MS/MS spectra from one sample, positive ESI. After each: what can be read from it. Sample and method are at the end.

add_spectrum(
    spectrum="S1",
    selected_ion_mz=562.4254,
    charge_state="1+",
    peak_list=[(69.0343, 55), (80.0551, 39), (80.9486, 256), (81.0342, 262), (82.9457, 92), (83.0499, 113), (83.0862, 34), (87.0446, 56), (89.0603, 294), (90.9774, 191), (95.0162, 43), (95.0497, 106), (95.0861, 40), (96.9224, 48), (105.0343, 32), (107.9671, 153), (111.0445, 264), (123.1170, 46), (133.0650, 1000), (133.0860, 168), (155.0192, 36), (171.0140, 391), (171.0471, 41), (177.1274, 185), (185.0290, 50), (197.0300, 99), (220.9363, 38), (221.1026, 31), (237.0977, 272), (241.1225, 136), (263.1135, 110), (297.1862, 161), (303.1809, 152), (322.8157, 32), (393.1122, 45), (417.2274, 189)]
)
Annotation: Fragments with one fitting formula: 111.0445 C6H7O2+, 95.0497 C6H7O+, 89.0603 C4H9O2+, 87.0446 C4H7O2+, 83.0499 C5H7O+, 81.0342 C5H5O+, 69.0343 C4H5O+. RT = 6.0 min

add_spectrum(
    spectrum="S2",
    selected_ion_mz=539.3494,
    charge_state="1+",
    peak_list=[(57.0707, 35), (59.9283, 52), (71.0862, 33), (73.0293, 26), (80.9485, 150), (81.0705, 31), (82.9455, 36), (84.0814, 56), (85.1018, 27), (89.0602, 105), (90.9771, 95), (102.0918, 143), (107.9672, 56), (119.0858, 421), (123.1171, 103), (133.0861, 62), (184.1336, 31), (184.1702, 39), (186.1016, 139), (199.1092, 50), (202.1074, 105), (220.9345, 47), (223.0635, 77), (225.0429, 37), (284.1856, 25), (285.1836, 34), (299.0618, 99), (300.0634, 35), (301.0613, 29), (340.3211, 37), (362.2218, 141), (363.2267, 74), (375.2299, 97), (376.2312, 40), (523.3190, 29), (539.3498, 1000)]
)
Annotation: Fragments with one fitting formula: 119.0858 C9H11+, 102.0918 C5H12NO+, 89.0602 C4H9O2+, 85.1018 C6H13+, 84.0814 C5H10N+, 81.0705 C6H9+, 73.0293 C3H5O2+, 71.0862 C5H11+, 57.0707 C4H9+. RT = 6.1 min

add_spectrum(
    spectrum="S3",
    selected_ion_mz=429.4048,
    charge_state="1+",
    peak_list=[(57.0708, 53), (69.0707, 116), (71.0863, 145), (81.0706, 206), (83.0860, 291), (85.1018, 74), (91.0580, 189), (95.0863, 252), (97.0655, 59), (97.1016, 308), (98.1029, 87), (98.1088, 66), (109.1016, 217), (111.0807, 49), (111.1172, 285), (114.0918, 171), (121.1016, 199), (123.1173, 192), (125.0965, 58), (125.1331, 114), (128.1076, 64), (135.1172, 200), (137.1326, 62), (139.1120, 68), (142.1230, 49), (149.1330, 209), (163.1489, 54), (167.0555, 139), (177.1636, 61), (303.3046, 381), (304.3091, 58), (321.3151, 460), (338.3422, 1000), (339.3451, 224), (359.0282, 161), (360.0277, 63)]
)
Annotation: Tentative composition C25H53N2O3+. A better scan would help confirm this. Confidence 0.76. RT = 6.1 min.
Annotated peaks: 338.3422: C22H44NO+ (loss of C3H9NO2); 321.3151: C22H41O+; 303.3046: C22H39+; 177.1636: C13H21+; 163.1489: C12H19+; 149.1330: C11H17+; 142.1230: C8H16NO+; 139.1120: C9H15O+; 137.1326: C10H17+; 135.1172: C10H15+; 128.1076: C7H14NO+; 125.1331: C9H17+; 125.0965: C8H13O+; 121.1016: C9H13+; 114.0918: C6H12NO+; 111.1172: C8H15+; 111.0807: C7H11O+; 109.1016: C8H13+; 97.1016: C7H13+; 97.0655: C6H9O+; 95.0863: C7H11+; 85.1018: C6H13+; 83.0860: C6H11+; 81.0706: C6H9+; 71.0863: C5H11+; 69.0707: C5H9+; 57.0708: C4H9+

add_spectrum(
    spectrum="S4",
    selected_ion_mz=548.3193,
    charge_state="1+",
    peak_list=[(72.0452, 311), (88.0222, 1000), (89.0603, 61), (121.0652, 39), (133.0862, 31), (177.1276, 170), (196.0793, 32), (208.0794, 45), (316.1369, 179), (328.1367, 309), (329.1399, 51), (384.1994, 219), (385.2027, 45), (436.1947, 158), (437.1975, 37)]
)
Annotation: Tentative composition C34H46NO3S+. Confidence 0.57. RT = 6.1 min.
Annotated peaks: 436.1947: C26H30NO3S+; 384.1994: C23H30NO2S+; 328.1367: C19H22NO2S+; 316.1369: C18H22NO2S+; 208.0794: C11H14NOS+; 177.1276: C12H17O+; 88.0222: C3H6NS+; 72.0452: C3H6NO+

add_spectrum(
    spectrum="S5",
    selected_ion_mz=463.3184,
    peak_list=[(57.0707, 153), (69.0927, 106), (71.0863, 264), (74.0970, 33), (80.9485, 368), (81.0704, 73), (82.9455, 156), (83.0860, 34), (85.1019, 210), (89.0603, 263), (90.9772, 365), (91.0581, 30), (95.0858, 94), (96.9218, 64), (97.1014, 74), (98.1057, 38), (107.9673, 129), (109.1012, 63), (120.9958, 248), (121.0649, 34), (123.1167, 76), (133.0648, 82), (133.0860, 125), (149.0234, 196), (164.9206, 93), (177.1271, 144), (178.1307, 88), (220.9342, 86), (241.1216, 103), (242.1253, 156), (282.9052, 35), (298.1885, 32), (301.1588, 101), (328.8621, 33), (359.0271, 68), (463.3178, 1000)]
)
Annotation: Fragments with one fitting formula: 109.1012 C8H13+, 97.1014 C7H13+, 95.0858 C7H11+, 89.0603 C4H9O2+, 85.1019 C6H13+, 83.0860 C6H11+, 81.0704 C6H9+, 74.0970 C4H12N+, 71.0863 C5H11+, 57.0707 C4H9+. RT = 6.1 min

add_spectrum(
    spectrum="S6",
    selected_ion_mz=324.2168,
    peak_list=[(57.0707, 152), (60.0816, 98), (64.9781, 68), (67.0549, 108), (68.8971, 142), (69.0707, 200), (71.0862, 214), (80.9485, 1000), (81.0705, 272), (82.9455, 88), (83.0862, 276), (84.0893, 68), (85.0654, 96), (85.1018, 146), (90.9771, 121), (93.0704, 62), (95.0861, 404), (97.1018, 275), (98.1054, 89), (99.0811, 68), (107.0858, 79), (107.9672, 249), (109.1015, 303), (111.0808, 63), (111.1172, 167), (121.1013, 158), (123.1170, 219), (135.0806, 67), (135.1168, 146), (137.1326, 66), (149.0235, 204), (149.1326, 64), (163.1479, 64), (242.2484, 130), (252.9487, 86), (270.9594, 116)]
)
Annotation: Tentative composition C18H30NO4+. Confidence 0.60. RT = 6.1 min.
Annotated peaks: 163.1479: C12H19+; 149.1326: C11H17+; 149.0235: C8H5O3+; 137.1326: C10H17+; 135.1168: C10H15+; 135.0806: C9H11O+; 121.1013: C9H13+; 111.1172: C8H15+; 111.0808: C7H11O+; 109.1015: C8H13+; 107.0858: C8H11+; 99.0811: C6H11O+; 97.1018: C7H13+; 95.0861: C7H11+; 93.0704: C7H9+; 85.1018: C6H13+; 85.0654: C5H9O+; 83.0862: C6H11+; 81.0705: C6H9+; 71.0862: C5H11+; 69.0707: C5H9+; 67.0549: C5H7+; 57.0707: C4H9+

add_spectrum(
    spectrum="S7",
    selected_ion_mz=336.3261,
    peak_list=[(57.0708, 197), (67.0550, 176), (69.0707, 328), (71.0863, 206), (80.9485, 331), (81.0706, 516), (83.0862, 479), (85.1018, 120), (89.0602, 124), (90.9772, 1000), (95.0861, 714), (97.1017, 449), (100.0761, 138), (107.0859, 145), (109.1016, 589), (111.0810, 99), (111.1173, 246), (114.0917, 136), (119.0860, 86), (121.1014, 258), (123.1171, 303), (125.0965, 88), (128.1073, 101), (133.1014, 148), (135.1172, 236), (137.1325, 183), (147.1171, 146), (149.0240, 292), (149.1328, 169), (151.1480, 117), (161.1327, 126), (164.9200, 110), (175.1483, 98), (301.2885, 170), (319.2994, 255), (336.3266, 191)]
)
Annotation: Tentative composition C22H42NO+. Confidence 0.72. RT = 6.1 min.
Annotated peaks: 336.3266: C22H42NO+ precursor; 319.2994: C22H39O+ (loss of NH3); 175.1483: C13H19+; 161.1327: C12H17+; 151.1480: C11H19+; 149.1328: C11H17+; 147.1171: C11H15+; 137.1325: C10H17+; 135.1172: C10H15+; 133.1014: C10H13+; 128.1073: C7H14NO+; 125.0965: C8H13O+; 121.1014: C9H13+; 119.0860: C9H11+; 114.0917: C6H12NO+; 111.1173: C8H15+; 111.0810: C7H11O+; 109.1016: C8H13+; 107.0859: C8H11+; 100.0761: C5H10NO+; 97.1017: C7H13+; 95.0861: C7H11+; 85.1018: C6H13+; 83.0862: C6H11+; 81.0706: C6H9+; 71.0863: C5H11+; 69.0707: C5H9+; 67.0550: C5H7+; 57.0708: C4H9+

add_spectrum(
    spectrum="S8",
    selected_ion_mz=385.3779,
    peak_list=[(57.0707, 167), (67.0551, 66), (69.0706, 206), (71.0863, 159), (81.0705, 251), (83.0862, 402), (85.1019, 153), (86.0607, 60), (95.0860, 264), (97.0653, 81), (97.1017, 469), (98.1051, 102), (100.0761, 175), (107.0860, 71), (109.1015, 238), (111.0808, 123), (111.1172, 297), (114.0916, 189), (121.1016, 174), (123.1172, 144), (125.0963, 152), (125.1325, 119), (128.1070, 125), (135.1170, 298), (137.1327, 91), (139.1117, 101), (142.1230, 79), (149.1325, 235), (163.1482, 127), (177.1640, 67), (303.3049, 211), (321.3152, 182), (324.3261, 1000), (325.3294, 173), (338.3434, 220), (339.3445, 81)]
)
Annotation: Fragments with one fitting formula: 163.1482 C12H19+, 149.1325 C11H17+, 142.1230 C8H16NO+, 137.1327 C10H17+, 135.1170 C10H15+, 125.1325 C9H17+, 125.0963 C8H13O+, 121.1016 C9H13+, 114.0916 C6H12NO+, 111.1172 C8H15+, 111.0808 C7H11O+, 109.1015 C8H13+, 107.0860 C8H11+, 100.0761 C5H10NO+, 97.1017 C7H13+, 97.0653 C6H9O+, 95.0860 C7H11+, 86.0607 C4H8NO+, 85.1019 C6H13+, 83.0862 C6H11+, 81.0705 C6H9+, 71.0863 C5H11+, 69.0706 C5H9+, 67.0551 C5H7+, 57.0707 C4H9+. Tentative formulas, best first: C23H49N2O2+ (96% of fragment height). RT = 6.1 min

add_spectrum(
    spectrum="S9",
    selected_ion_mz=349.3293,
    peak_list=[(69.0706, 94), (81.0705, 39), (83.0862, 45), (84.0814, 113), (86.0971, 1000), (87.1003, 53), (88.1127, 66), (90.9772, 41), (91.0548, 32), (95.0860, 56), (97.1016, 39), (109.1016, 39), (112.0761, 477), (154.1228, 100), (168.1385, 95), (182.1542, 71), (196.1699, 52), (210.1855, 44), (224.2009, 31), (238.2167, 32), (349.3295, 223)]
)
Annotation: Tentative composition C23H42NO+. The selected precursor is its M+1 isotope peak. Confidence 0.52. RT = 6.1 min

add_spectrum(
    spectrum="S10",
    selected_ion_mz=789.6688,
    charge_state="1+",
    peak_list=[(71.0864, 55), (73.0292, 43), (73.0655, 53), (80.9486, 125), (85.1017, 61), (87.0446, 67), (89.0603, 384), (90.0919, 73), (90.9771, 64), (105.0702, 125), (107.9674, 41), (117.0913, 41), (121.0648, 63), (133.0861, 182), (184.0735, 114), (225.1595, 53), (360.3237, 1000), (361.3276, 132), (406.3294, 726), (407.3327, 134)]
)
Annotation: Fragments with one fitting formula: 105.0702 C8H9+, 90.0919 C4H12NO+, 89.0603 C4H9O2+, 87.0446 C4H7O2+, 85.1017 C6H13+, 73.0655 C4H9O+, 71.0864 C5H11+. RT = 6.1 min

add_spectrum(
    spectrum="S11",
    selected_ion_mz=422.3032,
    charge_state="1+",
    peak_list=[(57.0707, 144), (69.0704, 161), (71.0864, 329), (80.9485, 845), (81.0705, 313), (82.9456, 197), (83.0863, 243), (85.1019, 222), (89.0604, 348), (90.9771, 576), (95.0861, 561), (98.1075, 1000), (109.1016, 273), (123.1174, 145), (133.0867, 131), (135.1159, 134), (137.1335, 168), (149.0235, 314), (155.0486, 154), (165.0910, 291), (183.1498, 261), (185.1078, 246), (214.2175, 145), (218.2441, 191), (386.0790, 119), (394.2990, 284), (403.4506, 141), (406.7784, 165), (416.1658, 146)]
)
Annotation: Tentative composition C23H45KNO3+. Another ion of the same compound would help confirm this. RT = 6.1 min

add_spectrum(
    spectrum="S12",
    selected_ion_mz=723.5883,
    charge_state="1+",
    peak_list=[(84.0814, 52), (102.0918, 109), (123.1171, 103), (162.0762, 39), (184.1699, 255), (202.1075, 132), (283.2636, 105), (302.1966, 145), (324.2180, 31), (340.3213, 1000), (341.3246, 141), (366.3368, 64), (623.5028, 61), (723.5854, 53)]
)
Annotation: Tentative composition C42H79N2O7+. Confidence 0.62. RT = 6.1 min.
Annotated peaks: 723.5854: C42H79N2O7+ precursor; 623.5028: C36H67N2O6+; 366.3368: C23H44NO2+; 340.3213: C21H42NO2+; 302.1966: C15H28NO5+; 283.2636: C18H35O2+; 202.1075: C9H16NO4+; 184.1699: C11H22NO+; 102.0918: C5H12NO+; 84.0814: C5H10N+

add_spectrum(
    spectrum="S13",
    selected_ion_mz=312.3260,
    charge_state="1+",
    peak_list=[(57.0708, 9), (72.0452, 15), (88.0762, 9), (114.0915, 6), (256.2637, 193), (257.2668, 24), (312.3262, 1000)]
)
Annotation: Tentatively N-ethyloctadecanamide, CCCCCCCCCCCCCCCCCC(=O)NCC or a related isomer (C20H41NO, [M+H]+). Confidence 0.52. RT = 6.1 min.
Annotated peaks: 312.3262: C20H42NO+ precursor; 256.2637: C16H34NO+ (loss of C4H8); 88.0762: C4H10NO+; 72.0452: C3H6NO+; 57.0708: C4H9+

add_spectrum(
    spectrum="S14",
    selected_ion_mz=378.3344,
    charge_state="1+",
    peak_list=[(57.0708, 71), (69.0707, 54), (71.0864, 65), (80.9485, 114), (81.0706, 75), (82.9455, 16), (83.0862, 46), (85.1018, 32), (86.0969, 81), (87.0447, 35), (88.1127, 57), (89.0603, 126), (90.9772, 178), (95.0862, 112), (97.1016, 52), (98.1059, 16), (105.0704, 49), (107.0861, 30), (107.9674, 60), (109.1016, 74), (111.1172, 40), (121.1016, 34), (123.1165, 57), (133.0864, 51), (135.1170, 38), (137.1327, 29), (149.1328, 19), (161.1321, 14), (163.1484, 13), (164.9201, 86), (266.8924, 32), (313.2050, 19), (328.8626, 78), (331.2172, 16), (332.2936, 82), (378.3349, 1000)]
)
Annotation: Mass differences fit C2H6O to 332.2936. Fragments with one fitting formula: 163.1484 C12H19+, 149.1328 C11H17+, 137.1327 C10H17+, 135.1170 C10H15+, 133.0864 C6H13O3+, 121.1016 C9H13+, 111.1172 C8H15+, 109.1016 C8H13+, 107.0861 C8H11+, 105.0704 C8H9+, 97.1016 C7H13+, 95.0862 C7H11+, 89.0603 C4H9O2+, 88.1127 C5H14N+, 87.0447 C4H7O2+, 86.0969 C5H12N+, 85.1018 C6H13+, 83.0862 C6H11+, 81.0706 C6H9+, 71.0864 C5H11+, 69.0707 C5H9+. RT = 6.2 min

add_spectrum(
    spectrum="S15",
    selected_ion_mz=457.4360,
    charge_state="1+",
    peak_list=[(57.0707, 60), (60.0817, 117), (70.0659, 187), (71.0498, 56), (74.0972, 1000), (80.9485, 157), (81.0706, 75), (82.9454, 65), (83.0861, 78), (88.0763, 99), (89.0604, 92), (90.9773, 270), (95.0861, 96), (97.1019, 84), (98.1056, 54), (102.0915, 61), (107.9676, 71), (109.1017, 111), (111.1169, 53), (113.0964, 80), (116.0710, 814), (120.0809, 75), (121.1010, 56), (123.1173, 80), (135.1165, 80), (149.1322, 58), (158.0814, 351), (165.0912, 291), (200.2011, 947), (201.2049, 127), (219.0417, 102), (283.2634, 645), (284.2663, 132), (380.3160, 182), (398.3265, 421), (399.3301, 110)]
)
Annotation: Tentative formulas, best first: C27H57N2O3+ (67% of fragment height). Top candidate: [M+H]+ of C27H56N2O3. Assuming C27H57N2O3+: assigned ions: 283.2634 C18H35O2+, 200.2011 C12H26NO+, 165.0912 C10H13O2+, 158.0814 C7H12NO3+, 149.1322 C11H17+, 135.1165 C10H15+, 121.1010 C9H13+, 120.0809 C8H10N+, 116.0710 C5H10NO2+, 113.0964 C7H13O+, 111.1169 C8H15+, 109.1017 C8H13+, 102.0915 C5H12NO+, 97.1019 C7H13+, 95.0861 C7H11+, 88.0763 C4H10NO+, 83.0861 C6H11+, 81.0706 C6H9+, 74.0972 C4H12N+, 71.0498 C4H7O+, 70.0659 C4H8N+, 60.0817 C3H10N+, 57.0707 C4H9+. RT = 6.2 min

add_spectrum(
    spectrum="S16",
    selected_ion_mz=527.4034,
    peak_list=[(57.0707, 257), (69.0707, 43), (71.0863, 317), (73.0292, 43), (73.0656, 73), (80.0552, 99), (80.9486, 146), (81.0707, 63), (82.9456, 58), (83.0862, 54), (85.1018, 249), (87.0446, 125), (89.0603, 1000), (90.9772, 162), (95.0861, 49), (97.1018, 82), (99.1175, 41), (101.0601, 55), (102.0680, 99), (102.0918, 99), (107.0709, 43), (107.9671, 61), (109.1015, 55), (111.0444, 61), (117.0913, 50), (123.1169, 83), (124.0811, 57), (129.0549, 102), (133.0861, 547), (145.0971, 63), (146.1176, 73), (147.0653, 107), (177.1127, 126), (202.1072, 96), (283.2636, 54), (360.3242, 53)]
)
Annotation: Fragments with one fitting formula: 145.0971 C6H13N2O2+, 129.0549 C6H9O3+, 111.0444 C6H7O2+, 109.1015 C8H13+, 102.0918 C5H12NO+, 101.0601 C5H9O2+, 97.1018 C7H13+, 89.0603 C4H9O2+, 87.0446 C4H7O2+, 85.1018 C6H13+, 83.0862 C6H11+, 81.0707 C6H9+, 73.0656 C4H9O+, 71.0863 C5H11+, 57.0707 C4H9+. RT = 6.2 min

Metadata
Source: Mus musculus
MS platform: Q Exactive Plus
Strain: Neuro-2a
Material: cells
Treatment: imidacloprid
Title: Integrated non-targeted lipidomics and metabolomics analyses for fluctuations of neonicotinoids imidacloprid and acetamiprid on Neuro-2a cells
Keywords: imidacloprid, acetamiprid, Neuro-2a cells, lipidomics, metabolomics
